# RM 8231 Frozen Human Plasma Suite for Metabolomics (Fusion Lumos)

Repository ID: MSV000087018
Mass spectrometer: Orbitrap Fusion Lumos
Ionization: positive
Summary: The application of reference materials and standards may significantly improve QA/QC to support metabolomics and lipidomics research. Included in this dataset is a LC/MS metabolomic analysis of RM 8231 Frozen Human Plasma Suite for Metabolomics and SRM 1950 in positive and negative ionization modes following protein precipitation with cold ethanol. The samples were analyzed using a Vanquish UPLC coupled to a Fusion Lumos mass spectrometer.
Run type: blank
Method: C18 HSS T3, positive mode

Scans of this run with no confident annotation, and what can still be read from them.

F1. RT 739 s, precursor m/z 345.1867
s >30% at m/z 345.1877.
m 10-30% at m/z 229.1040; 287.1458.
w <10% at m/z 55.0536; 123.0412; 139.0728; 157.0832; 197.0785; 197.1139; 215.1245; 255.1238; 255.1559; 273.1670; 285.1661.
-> Best ion formula, uncertain: C15H30NaO7+.

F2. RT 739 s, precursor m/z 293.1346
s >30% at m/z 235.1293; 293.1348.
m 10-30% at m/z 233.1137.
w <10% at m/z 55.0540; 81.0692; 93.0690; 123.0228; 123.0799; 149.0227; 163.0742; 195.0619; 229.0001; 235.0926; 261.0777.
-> C14H22NaO5+; most likely C14H22O5 as [M+Na]+. No structure assigned.
Fragment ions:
- 55.0540 C4H7+
- 81.0692 C6H9+
- 93.0690 C7H9+
- 123.0799 C8H11O+
- 149.0227 C8H5O3+
- 163.0742 C10H11O2+
- 195.0619 C8H12NaO4+ (C6H10O lost)
- 233.1137 C12H18NaO3+ (C2H4O2 lost)
- 235.0926 C11H16NaO4+ (C3H6O lost)
- 235.1293 C12H20NaO3+ (C2H2O2 lost)
- 293.1348 C14H22NaO5+ precursor

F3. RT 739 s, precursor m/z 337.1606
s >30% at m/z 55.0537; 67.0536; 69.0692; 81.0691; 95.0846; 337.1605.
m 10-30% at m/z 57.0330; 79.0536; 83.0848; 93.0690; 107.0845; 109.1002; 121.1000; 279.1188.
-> C16H26NaO6+; most likely C16H26O6 as [M+Na]+. No structure assigned.
Fragment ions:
- 55.0537 C4H7+
- 57.0330 C3H5O+
- 67.0536 C5H7+
- 69.0692 C5H9+
- 79.0536 C6H7+
- 81.0691 C6H9+
- 83.0848 C6H11+
- 93.0690 C7H9+
- 95.0846 C7H11+
- 107.0845 C8H11+
- 109.1002 C8H13+
- 121.1000 C9H13+
- 279.1188 C13H20NaO5+ (C3H6O lost)
- 337.1605 C16H26NaO6+ precursor

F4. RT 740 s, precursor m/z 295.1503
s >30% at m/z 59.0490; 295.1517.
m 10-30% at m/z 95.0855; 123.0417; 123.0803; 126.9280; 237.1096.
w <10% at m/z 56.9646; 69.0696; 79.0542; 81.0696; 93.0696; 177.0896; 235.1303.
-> Small ions: 93.0696 C7H9+, 81.0696 C6H9+, 79.0542 C6H7+, 69.0696 C5H9+, 59.0490 C3H7O+. No formula scored well. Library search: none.

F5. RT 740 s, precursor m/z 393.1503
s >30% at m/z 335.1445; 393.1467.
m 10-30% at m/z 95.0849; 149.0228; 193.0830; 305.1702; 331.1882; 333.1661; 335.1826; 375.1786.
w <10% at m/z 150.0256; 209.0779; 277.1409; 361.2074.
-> Best ion formula, uncertain: C18H26NaO8+. This scan alone may not settle the call.

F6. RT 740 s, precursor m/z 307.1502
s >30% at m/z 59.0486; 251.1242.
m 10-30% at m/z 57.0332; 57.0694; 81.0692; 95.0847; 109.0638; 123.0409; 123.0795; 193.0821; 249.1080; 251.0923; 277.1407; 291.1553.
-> Best ion formula, uncertain: C15H24NaO5+.
Fragment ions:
- 57.0332 C3H5O+
- 57.0694 C4H9+
- 59.0486 C3H7O+
- 81.0692 C6H9+
- 95.0847 C7H11+
- 109.0638 C7H9O+
- 123.0409 C5H8NaO2+
- 123.0795 C8H11O+
- 193.0821 C9H14NaO3+
- 249.1080 C12H18NaO4+ (C3H6O lost)
- 251.1242 C12H20NaO4+ (C3H4O lost)

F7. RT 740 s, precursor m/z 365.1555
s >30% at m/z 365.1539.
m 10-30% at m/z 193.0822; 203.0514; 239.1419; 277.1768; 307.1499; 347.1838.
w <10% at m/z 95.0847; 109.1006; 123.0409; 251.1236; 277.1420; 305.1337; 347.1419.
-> Best ion formula, uncertain: C17H26NaO7+.
Fragment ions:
- 95.0847 C7H11+
- 109.1006 C8H13+
- 123.0409 C5H8NaO2+
- 193.0822 C9H14NaO3+
- 203.0514 C6H12NaO6+
- 251.1236 C12H20NaO4+
- 277.1420 C16H21O4+ (CH5NaO3 lost)
- 305.1337 C15H22NaO5+ (C2H4O2 lost)
- 307.1499 C15H24NaO5+ (C2H2O2 lost)
- 365.1539 C17H26NaO7+ precursor

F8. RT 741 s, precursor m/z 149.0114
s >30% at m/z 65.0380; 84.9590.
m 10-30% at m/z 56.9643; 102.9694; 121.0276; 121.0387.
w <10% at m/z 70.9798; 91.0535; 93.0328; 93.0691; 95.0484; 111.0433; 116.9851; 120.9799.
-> Mass differences fit C2H6O to 102.9694. No formula scored well. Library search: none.

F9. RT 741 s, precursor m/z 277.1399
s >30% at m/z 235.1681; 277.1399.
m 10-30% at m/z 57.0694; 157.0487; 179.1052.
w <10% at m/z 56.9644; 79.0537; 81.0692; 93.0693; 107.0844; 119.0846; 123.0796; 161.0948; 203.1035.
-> C14H22NaO4+; most likely C14H22O4 as [M+Na]+. No structure assigned.
Fragment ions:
- 57.0694 C4H9+
- 79.0537 C6H7+
- 81.0692 C6H9+
- 93.0693 C7H9+
- 107.0844 C8H11+
- 119.0846 C9H11+
- 123.0796 C8H11O+
- 157.0487 C7H9O4+
- 161.0948 C11H13O+
- 179.1052 C11H15O2+ (C3H7NaO2 lost)
- 203.1035 C11H16NaO2+ (C3H6O2 lost)
- 277.1399 C14H22NaO4+ precursor

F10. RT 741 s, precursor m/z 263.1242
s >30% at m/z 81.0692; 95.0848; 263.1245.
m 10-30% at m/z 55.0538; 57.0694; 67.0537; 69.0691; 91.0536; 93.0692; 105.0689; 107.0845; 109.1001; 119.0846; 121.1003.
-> C13H20NaO4+; most likely C13H20O4 as [M+Na]+. No structure assigned.
Fragment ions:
- 55.0538 C4H7+
- 57.0694 C4H9+
- 67.0537 C5H7+
- 69.0691 C5H9+
- 81.0692 C6H9+
- 91.0536 C7H7+
- 93.0692 C7H9+
- 95.0848 C7H11+
- 105.0689 C8H9+
- 107.0845 C8H11+
- 109.1001 C8H13+
- 119.0846 C9H11+
- 121.1003 C9H13+
- 263.1245 C13H20NaO4+ precursor

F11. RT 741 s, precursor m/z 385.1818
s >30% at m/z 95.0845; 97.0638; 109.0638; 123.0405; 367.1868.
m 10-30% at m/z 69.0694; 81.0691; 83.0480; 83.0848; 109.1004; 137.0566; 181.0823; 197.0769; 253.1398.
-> Mass differences fit C5H8O4 to 253.1398. Small ions: 109.1004 C8H13+, 109.0638 C7H9O+, 97.0638 C6H9O+, 95.0845 C7H11+, 83.0848 C6H11+, 81.0691 C6H9+, 69.0694 C5H9+. No formula scored well. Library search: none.

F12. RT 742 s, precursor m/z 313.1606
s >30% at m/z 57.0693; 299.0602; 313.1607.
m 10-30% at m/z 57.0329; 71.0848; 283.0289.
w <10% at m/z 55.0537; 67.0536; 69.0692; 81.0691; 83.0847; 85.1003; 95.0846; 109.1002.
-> Small ions: 109.1002 C8H13+, 95.0846 C7H11+, 85.1003 C6H13+, 83.0847 C6H11+, 81.0691 C6H9+, 71.0848 C5H11+, 69.0692 C5H9+, 67.0536 C5H7+, 57.0693 C4H9+, 57.0329 C3H5O+, 55.0537 C4H7+. No formula scored well. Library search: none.

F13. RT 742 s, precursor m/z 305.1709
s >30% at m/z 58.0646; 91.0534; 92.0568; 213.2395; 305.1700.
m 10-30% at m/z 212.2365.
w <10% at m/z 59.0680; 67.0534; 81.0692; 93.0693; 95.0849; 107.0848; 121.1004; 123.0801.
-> C16H26NaO4+; most likely C16H26O4 as [M+Na]+. No structure assigned.

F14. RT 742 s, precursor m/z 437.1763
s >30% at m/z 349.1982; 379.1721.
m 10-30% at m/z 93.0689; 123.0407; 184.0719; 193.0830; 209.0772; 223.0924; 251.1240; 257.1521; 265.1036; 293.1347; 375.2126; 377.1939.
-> Best ion formula, uncertain: C20H30NaO9+. This scan alone may not settle the call.
Fragment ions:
- 93.0689 C7H9+
- 123.0407 C5H8NaO2+
- 184.0719 C9H12O4+•
- 209.0772 C9H14NaO4+
- 223.0924 C10H16NaO4+
- 251.1240 C12H20NaO4+
- 257.1521 C17H21O2+
- 265.1036 C12H18NaO5+
- 293.1347 C14H22NaO5+
- 379.1721 C20H27O7+ (H3NaO2 lost)

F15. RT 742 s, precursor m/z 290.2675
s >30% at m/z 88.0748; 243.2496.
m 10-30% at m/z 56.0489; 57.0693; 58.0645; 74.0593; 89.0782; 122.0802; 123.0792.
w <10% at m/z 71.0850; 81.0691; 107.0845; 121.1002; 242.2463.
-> Best ion formula, uncertain: C16H36NO3+.
Structure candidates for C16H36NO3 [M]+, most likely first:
- dodecyl-hydroxy-bis(2-hydroxyethyl)azanium, CCCCCCCCCCCC[N+](O)(CCO)CCO (0.30)
- none of these (0.70)
Fragment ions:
- 56.0489 C3H6N+
- 57.0693 C4H9+
- 58.0645 C3H8N+
- 71.0850 C5H11+
- 74.0593 C3H8NO+
- 81.0691 C6H9+
- 88.0748 C4H10NO+
- 107.0845 C8H11+
- 121.1002 C9H13+
- 122.0802 C4H12NO3+
- 123.0792 C8H11O+
- 242.2463 C15H32NO+ (CH4O2 lost)

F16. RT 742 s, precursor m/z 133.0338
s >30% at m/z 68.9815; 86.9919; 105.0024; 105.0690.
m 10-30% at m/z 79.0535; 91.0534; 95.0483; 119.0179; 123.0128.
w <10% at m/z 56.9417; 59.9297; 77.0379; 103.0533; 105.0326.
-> Probably not a sample metabolite as such: magnesium adduct ion, MgC3H9O4+.

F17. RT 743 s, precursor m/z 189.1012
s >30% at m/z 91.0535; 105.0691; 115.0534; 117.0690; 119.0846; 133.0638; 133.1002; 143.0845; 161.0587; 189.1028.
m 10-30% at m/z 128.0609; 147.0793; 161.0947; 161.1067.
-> Best ion formula, uncertain: C11H13N2O+.
Fragment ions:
- 91.0535 C7H7+ (C4H6N2O lost)
- 105.0691 C8H9+ (C3H4N2O lost)
- 115.0534 C9H7+ (C2H6N2O lost)
- 117.0690 C9H9+ (C2H4N2O lost)
- 119.0846 C9H11+ (C2H2N2O lost)
- 128.0609 C10H8+•
- 133.0638 C9H9O+ (C2H4N2 lost)
- 133.1002 C10H13+ (CN2O lost)
- 147.0793 C10H11O+ (CH2N2 lost)
- 161.1067 C10H13N2+ (CO lost)
- 189.1028 C11H13N2O+ precursor

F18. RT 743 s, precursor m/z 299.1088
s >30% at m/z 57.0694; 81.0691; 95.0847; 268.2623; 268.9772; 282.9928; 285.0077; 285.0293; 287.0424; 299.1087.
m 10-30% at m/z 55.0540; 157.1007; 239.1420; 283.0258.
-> Best ion formula, uncertain: C12H20NaO7+. The call may need more than this one scan.

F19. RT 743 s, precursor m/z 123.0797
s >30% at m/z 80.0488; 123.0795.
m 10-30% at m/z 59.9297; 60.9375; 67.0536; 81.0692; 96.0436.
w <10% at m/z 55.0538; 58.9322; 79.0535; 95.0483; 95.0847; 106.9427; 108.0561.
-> Best ion formula, uncertain: C8H11O+. This scan alone may not settle the call.

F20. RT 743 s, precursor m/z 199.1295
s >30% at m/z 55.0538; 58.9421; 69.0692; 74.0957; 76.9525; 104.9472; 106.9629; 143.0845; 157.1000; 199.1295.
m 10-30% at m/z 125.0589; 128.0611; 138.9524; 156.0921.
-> Small ions: 125.0589 C7H9O2+, 74.0957 C4H12N+. No formula scored well. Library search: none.

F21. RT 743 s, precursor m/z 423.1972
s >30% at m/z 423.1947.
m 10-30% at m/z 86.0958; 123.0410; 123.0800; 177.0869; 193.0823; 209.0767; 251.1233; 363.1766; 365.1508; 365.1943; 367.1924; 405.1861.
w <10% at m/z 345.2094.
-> Mass differences fit H2O to 405.1861. Small ions: 123.0800 C8H11O+, 86.0958 C5H12N+. No formula scored well. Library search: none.

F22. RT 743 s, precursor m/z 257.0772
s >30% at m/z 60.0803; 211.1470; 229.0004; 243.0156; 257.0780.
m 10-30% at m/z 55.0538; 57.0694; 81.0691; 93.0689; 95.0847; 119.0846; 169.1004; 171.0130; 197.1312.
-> Small ions: 119.0846 C9H11+, 95.0847 C7H11+, 93.0689 C7H9+, 81.0691 C6H9+, 60.0803 C3H10N+, 57.0694 C4H9+, 55.0538 C4H7+. No formula scored well. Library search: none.

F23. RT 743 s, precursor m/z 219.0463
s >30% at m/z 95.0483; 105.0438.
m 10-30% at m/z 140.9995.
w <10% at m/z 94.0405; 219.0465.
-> [M+H]+ of C12H10O2S, probably Diphenylsulfone, O=S(=O)(c1ccccc1)c1ccccc1. Likely class: Benzene and substituted derivatives.
Structure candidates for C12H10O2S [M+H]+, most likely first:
- Diphenylsulfone, O=S(=O)(c1ccccc1)c1ccccc1 (0.75)
- none of these (0.25)
Fragment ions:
- 95.0483 C6H7O+
- 140.9995 C6H5O2S+ (piece *S(=O)(=O)c1ccccc1)
- 219.0465 C12H11O2S+ precursor

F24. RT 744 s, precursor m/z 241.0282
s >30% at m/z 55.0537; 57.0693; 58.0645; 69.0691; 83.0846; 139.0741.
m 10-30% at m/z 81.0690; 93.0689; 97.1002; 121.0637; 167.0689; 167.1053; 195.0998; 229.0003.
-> Composition C12H10NaO2S+; not identified further. This ion alone may not settle the call.

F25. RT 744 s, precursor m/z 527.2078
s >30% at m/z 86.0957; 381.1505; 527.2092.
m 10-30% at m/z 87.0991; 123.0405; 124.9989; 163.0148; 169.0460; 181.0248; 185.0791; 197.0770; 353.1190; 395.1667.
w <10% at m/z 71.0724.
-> Mass differences fit C6H10O4 to 381.1505. Small ions: 86.0957 C5H12N+. No formula scored well. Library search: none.

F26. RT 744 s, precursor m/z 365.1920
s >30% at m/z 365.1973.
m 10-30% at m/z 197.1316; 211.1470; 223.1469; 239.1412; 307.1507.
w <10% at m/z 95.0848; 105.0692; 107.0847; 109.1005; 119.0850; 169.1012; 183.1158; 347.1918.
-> Small ions: 119.0850 C9H11+, 109.1005 C8H13+, 107.0847 C8H11+, 105.0692 C8H9+, 95.0848 C7H11+. No formula scored well. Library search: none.

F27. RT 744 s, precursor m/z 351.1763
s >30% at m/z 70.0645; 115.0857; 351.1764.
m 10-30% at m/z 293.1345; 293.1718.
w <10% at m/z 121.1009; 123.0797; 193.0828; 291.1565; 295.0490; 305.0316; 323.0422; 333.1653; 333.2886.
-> Formula candidates: C15H23N6O4+ 0.68. The first would be C15H22N6O4 as [M+H]+. Assuming C15H23N6O4+: peaks explained: 333.1653 C15H21N6O3+, 123.0797 C8H11O+, 121.1009 C9H13+, 115.0857 C5H11N2O+, 70.0645 C4H8N+. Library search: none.

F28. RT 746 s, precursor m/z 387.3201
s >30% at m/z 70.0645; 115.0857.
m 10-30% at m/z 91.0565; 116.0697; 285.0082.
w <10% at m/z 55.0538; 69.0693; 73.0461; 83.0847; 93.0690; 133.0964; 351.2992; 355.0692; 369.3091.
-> Tentatively 3-hydroxyhexadecanoyl ornithine, CCCCCCCCCCCCCC(O)CC(=O)NC(CCCN)C(=O)O or a related isomer (C21H42N2O4, [M+H]+). Likely class: Carboxylic acids and derivatives.
Structure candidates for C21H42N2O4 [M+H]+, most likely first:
- 3-hydroxyhexadecanoyl ornithine, CCCCCCCCCCCCCC(O)CC(=O)NC(CCCN)C(=O)O (0.54)
- none of these (0.46)
Fragment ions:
- 70.0645 C4H8N+
- 83.0847 C6H11+
- 115.0857 C5H11N2O+
- 116.0697 C5H10NO2+
- 133.0964 C5H13N2O2+
- 351.2992 C21H39N2O2+ (2 H2O lost)
- 369.3091 C21H41N2O3+ (H2O lost)

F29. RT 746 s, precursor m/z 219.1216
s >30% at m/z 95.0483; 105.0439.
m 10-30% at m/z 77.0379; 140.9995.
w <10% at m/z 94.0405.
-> Best ion formula, uncertain: C10H19O5+. This ion alone may not settle the call.
Fragment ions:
- 77.0379 C6H5+
- 95.0483 C6H7O+
